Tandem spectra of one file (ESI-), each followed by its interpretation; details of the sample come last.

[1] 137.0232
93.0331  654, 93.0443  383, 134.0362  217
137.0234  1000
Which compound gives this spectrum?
Reads as inorganic or metal-containing ion. A better scan would help confirm this. (p = 0.78) The spectrum may be mixed. Retention 17.6 min. Collision energy 21.5.

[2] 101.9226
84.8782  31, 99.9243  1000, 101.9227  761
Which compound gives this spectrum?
Reads as inorganic or metal-containing ion. A better scan would help confirm this. (p = 0.78) The spectrum may be mixed. Retention 17.6 min. Collision energy 21.5.

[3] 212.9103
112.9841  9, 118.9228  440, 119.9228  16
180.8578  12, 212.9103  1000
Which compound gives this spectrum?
Reads as inorganic or metal-containing ion. (p = 0.80). Retention 17.6 min. Collision energy 21.5.

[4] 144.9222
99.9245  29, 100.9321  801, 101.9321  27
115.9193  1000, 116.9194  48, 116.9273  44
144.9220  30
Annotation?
Reads as inorganic or metal-containing ion. (p = 0.80). Retention 17.6 min. Collision energy 21.5.

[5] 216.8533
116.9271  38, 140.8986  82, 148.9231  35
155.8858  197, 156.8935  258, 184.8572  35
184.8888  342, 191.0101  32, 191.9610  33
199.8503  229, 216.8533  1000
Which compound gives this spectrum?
Reads as inorganic or metal-containing ion. (p = 0.80). Retention 17.6 min. Collision energy 21.5.

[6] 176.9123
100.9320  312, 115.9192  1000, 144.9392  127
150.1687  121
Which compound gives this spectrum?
Reads as inorganic or metal-containing ion. A better scan would help confirm this. (p = 0.78). Retention 17.6 min. Collision energy 21.5.

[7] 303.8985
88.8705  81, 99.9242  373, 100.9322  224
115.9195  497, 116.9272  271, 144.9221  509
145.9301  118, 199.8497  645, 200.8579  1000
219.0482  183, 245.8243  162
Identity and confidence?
Reads as inorganic or metal-containing ion. (p = 0.80). Retention 17.6 min. Collision energy 21.5.

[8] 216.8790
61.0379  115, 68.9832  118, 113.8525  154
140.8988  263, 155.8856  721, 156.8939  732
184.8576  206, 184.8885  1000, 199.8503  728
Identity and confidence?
Reads as inorganic or metal-containing ion. (p = 0.80). Retention 17.6 min. Collision energy 21.5.

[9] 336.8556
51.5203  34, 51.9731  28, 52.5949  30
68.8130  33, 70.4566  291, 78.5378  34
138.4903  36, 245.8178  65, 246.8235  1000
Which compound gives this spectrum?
Reads as inorganic or metal-containing ion. A better scan would help confirm this. (p = 0.78). Retention 17.6 min. Collision energy 21.5.

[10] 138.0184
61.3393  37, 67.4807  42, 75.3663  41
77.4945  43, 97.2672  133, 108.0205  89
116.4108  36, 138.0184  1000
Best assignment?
Reads as inorganic or metal-containing ion. A better scan would help confirm this. (p = 0.78). Retention 17.6 min. Collision energy 21.5.

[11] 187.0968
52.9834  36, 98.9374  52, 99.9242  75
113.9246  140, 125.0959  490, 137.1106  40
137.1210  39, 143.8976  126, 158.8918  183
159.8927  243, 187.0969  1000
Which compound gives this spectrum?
Reads as inorganic or metal-containing ion. A better scan would help confirm this. (p = 0.78). Retention 17.6 min. Collision energy 21.5.

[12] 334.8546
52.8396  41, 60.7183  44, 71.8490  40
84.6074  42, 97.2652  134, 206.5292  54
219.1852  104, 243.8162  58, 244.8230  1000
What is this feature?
Reads as inorganic or metal-containing ion. A better scan would help confirm this. (p = 0.78). Retention 17.6 min. Collision energy 21.5.

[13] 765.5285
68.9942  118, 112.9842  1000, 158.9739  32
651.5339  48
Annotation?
Best ion formula, uncertain: C45H72F3O6-. This ion alone may not settle the call. Retention 17.6 min. Collision energy 21.5.

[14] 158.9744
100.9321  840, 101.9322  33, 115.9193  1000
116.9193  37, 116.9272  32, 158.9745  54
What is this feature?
Reads as inorganic or metal-containing ion. (p = 0.80). Retention 17.6 min. Collision energy 21.5.

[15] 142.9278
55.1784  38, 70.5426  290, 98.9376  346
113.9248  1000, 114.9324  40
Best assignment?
Reads as inorganic or metal-containing ion. A better scan would help confirm this. (p = 0.78). Retention 17.6 min. Collision energy 21.5.

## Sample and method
Source: Solanum lycopersicum
Instrument: Thermo Q Exactive Plus Orbitrap
Preparation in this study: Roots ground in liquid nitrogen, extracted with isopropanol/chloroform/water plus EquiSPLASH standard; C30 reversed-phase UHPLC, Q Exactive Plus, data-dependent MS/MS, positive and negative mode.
Treatment: control (no waterlogging)
Material: roots
Strain: Moneymaker
Extract: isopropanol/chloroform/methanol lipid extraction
Method: C30 reversed phase, negative mode
Project: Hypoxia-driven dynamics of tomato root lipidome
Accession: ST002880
